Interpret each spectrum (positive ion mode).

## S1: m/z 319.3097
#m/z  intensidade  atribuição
109.0750  23  C6H9N2+
111.0528  1
121.0765  3  C7H9N2+
122.0600  1
135.0890  3
136.0959  2
137.1130  2
157.1025  1
167.0952  1
185.1083  1
219.1992  2
245.2088  2
302.2811  3  C21H36N+ (loss of NH3)
304.2633  3
305.2646  1
317.1143  2
317.1710  1
319.3075  100  precursor
Interpretation: Best ion formula, uncertain: C21H39N2+. Confidence 0.87. tR 529 s.

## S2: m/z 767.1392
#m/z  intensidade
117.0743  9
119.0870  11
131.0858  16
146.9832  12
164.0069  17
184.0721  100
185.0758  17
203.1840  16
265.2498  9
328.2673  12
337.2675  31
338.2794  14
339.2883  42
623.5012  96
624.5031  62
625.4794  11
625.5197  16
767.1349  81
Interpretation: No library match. Formula: undetermined. Low-mass fragments fit 131.0858 C10H11+. tR 535 s.

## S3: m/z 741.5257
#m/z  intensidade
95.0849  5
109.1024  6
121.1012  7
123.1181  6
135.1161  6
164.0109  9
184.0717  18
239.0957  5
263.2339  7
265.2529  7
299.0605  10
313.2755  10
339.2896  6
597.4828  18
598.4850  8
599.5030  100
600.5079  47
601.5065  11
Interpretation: Best ion formula, uncertain: C41H75NO8P+. What was isolated is the M+1 isotope of that ion. Confidence 0.73. tR 544 s.

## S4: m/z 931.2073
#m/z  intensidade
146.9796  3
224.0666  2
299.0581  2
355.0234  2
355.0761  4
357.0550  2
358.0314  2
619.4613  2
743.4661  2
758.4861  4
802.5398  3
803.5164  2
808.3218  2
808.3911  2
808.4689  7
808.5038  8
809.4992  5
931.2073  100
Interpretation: Likely siloxane background ion. A better scan would help confirm this. Confidence 0.92. tR 549 s.

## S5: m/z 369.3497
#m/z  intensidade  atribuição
95.0875  12
105.0717  23
109.1017  51  C8H13+
119.0864  23  C9H11+
121.0984  14
133.1026  28
135.1163  22  C10H15+
145.1031  11
147.1161  100  C11H15+
149.1301  17
159.1169  22  C12H15+
161.1280  57
175.1471  31  C13H19+
189.1613  11
201.1673  26
215.1798  27  C16H23+
229.1980  20
369.3517  18  precursor
Interpretation: Composition C27H45+; not identified further. Class: Steroids and steroid derivatives. A better scan would help confirm this. Confidence 0.96. tR 558 s.

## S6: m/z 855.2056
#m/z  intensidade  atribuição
223.0637  1
225.0437  1
285.0086  1  C7H9O12+
299.0620  2  C9H15O11+
300.0622  1
301.0594  1
355.0675  3
356.0670  3
357.0633  3
358.0611  1
359.0269  1
360.0273  1
361.0234  1
371.0981  1  C16H19O10+
372.0989  1
373.0960  1
431.0846  1
855.2048  100  precursor
Interpretation: Best ion formula, uncertain: C42H40NaO18+. A better scan would help confirm this. Confidence 0.61. tR 564 s.

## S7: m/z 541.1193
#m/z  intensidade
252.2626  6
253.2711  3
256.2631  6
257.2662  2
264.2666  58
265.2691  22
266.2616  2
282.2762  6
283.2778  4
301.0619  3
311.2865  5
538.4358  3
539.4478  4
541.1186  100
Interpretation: Likely siloxane background ion. A better scan would help confirm this. Confidence 0.93. tR 564 s.

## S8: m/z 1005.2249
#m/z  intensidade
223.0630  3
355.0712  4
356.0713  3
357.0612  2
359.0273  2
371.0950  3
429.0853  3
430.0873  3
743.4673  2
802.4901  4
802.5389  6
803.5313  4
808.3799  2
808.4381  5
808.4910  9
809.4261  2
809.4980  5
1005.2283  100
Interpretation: Likely siloxane background ion. A better scan would help confirm this. Confidence 0.93. tR 571 s.

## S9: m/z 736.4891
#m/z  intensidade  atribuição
120.9652  61
163.9711  8  CH4NNaO5P+
164.0084  100  C2H8NNaO4P+
184.0703  14
353.2234  8
437.1765  8
573.4366  18
573.4896  53  C37H65O4+
574.4992  23
595.4648  69  C37H64NaO4+
596.4691  20
597.4742  10
597.5025  13
599.5048  25
693.4378  22  C37H67NaO8P+ (loss of C2H5N)
694.4241  7
694.4620  11
736.4927  20  precursor
Interpretation: Best ion formula, uncertain: C39H72NNaO8P+. Class: Glycerophospholipids. Confidence 0.76. tR 571 s.

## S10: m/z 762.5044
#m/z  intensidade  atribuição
164.0080  53  C2H8NNaO4P+
184.0726  100
216.9258  12
223.0605  9  C11H11O5+
225.0431  8
226.9521  12
299.0616  13
313.2681  11
599.4953  12
621.4812  38  C39H66NaO4+
622.4836  15
623.4952  43
624.5116  18
639.4943  15
640.5082  8
719.4562  15  C39H69NaO8P+ (loss of C2H5N)
759.4756  11
762.5058  17  precursor
Interpretation: Best ion formula, uncertain: C41H74NNaO8P+. Class: Glycerophospholipids. Confidence 0.64. tR 581 s.

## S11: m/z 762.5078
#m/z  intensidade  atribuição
120.9657  24
164.0069  84
184.0395  16  C11H6NO2+
184.0742  100
185.0757  14
216.9200  28
226.9517  21
313.2757  21
599.4964  21
621.4856  47  C41H65O4+
622.4725  31
623.4947  54
624.4989  25
719.4609  14  C41H68O8P+ (loss of C2H5N)
720.4728  11
758.4675  12
759.4713  12
760.4739  13
Interpretation: Best ion formula, uncertain: C43H73NO8P+. Confidence 0.59. tR 586 s.

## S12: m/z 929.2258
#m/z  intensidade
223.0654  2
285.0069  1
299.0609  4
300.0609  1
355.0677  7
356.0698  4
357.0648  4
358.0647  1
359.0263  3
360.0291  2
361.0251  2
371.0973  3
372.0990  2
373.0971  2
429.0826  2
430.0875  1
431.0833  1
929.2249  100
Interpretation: Likely siloxane background ion. Confidence 0.95. tR 588 s.

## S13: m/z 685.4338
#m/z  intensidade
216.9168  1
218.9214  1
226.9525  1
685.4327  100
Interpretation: Composition C42H63NaO4P+; not identified further. Another ion of the same compound would help confirm this. tR 592 s.

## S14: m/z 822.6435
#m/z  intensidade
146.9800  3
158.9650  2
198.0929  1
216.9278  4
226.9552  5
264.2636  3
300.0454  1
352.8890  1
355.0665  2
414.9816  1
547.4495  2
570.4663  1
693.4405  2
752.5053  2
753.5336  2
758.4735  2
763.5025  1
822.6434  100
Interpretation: Best ion formula, uncertain: C46H89NNaO9+. A better scan would help confirm this. tR 607 s.

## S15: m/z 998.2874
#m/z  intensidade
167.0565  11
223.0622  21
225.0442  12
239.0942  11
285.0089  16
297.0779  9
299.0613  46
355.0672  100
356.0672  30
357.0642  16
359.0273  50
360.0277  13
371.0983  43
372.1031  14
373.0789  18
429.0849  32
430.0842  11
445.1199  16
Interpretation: Likely siloxane background ion. Confidence 0.95. tR 617 s.

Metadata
Source given for the study: animalia
Instrument: maXis
Preparation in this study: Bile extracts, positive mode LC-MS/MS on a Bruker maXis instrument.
Material: bile
Method: positive mode LC-MS/MS, maXis
Study: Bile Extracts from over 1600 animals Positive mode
Keywords: Bile Acids, Animals, Bile Salts
MassIVE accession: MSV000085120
